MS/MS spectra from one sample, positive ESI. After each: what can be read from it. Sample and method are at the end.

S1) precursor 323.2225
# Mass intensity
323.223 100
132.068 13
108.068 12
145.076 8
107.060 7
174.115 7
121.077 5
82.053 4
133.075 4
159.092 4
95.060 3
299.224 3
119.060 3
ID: Tentative formulas, best first: C20H27N4+ 0.78. If C20H27N4+: fragments: 119.060 C7H7N2+, 107.060 C6H7N2+, 95.060 C5H7N2+. tR 321 s.

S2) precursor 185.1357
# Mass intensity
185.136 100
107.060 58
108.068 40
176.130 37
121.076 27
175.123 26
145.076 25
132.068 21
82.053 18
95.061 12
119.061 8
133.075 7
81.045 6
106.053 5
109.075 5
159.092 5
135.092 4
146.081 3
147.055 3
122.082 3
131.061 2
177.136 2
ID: Unassigned. tR 312 s.

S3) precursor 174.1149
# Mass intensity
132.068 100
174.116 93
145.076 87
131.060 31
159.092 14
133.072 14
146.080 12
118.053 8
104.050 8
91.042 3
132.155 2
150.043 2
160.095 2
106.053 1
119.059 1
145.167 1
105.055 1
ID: Small ions: 104.050 C7H6N+. tR 322 s.

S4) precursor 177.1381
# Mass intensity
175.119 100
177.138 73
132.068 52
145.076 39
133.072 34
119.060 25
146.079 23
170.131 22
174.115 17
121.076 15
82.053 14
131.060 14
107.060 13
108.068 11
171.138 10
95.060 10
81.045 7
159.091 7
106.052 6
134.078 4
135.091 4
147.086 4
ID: C11H17N2+; most likely C11H16N2 as [M+H]+. No structure assigned. Much of the strong signal is not assigned to this ion. tR 323 s.

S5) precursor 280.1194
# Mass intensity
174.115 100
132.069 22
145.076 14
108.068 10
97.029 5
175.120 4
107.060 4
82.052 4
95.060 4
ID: Best ion formula, uncertain: C15H14N5O+. tR 316 s.

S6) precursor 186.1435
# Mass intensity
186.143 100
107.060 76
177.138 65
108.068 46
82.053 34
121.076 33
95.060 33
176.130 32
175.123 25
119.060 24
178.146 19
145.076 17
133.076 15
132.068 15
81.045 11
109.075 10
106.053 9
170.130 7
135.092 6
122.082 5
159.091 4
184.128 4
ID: Unknown. tR 324 s.

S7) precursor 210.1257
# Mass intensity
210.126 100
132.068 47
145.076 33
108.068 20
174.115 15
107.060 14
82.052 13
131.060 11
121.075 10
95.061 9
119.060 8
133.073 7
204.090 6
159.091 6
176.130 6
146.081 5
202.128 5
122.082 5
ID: Small ions: 95.061 C5H7N2+. tR 319 s.

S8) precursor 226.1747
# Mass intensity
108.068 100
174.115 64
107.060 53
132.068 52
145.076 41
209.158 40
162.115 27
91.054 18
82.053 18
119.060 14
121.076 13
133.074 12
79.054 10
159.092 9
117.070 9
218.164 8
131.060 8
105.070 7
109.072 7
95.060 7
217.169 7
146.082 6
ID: No confident match or formula. tR 323 s.

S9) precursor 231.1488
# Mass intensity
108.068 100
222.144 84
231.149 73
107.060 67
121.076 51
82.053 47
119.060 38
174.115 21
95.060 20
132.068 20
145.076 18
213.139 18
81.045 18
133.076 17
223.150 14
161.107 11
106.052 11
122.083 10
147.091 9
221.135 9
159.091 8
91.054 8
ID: Best ion formula, uncertain: C14H19N2O+. Estimated probability 0.63. tR 323 s.
Peaks: 81.045 C4H5N2+; 91.054 C7H7+; 95.060 C5H7N2+; 107.060 C6H7N2+; 119.060 C7H7N2+; 213.139 C14H17N2+ (loss of H2O); 231.149 C14H19N2O+ precursor

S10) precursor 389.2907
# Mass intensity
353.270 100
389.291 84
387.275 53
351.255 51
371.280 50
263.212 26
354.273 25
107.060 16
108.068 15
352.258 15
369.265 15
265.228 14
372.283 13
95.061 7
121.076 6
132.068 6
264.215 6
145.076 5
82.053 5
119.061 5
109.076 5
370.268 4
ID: Mass differences fit H2O to 371.280, 2 H2O to 353.270. Small ions: 95.061 C5H7N2+. Tentative formulas, best first: C22H37N4O2+ 0.25. tR 324 s.

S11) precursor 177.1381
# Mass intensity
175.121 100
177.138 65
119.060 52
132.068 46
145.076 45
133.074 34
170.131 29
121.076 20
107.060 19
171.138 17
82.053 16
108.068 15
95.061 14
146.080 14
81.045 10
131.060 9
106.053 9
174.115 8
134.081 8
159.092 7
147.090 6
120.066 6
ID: Best ion formula, uncertain: C11H17N2+. tR 325 s.

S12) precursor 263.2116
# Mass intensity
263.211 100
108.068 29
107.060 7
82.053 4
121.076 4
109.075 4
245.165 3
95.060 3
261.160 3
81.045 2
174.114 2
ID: Best ion formula, uncertain: C16H27N2O+. Estimated probability 0.58. tR 313 s.
Peaks: 81.045 C4H5N2+; 95.060 C5H7N2+; 107.060 C6H7N2+; 263.211 C16H27N2O+ precursor

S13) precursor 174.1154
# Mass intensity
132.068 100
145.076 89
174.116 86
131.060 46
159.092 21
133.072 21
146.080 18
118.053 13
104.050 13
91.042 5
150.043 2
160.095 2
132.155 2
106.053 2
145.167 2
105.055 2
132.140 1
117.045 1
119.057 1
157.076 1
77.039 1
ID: Mass differences fit C4H8 to 118.053. Small ions: 104.050 C7H6N+. tR 321 s.

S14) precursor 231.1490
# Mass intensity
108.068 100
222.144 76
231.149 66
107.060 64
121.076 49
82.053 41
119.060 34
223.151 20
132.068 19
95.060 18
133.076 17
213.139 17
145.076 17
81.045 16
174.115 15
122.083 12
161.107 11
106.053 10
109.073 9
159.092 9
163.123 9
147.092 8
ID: Best ion formula, uncertain: C14H19N2O+. Estimated probability 0.63. tR 325 s.
Peaks: 81.045 C4H5N2+; 95.060 C5H7N2+; 107.060 C6H7N2+; 119.060 C7H7N2+; 163.123 C10H15N2+ (loss of C4H4O); 213.139 C14H17N2+ (loss of H2O); 231.149 C14H19N2O+ precursor

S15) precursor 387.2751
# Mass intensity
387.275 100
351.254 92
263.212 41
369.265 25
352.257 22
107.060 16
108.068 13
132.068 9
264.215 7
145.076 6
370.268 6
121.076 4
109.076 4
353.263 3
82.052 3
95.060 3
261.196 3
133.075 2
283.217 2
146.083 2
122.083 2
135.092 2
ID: Best ion formula, uncertain: C22H35N4O2+. Estimated probability 0.51. tR 312 s.
Peaks: 107.060 C6H7N2+; 109.076 C6H9N2+; 263.212 C16H27N2O+; 351.254 C22H31N4+ (loss of 2 H2O); 369.265 C22H33N4O+ (loss of H2O); 387.275 C22H35N4O2+ precursor

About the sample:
Sample origin: Spongionella (sponge)
Setting: Solomon Islands
Extract: dichloromethane-methanol (1:1)
Method: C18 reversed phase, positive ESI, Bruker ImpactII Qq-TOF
Material: frozen sponge tissue
Dataset: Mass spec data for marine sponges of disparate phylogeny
Tags: Marine sponge, Natural products
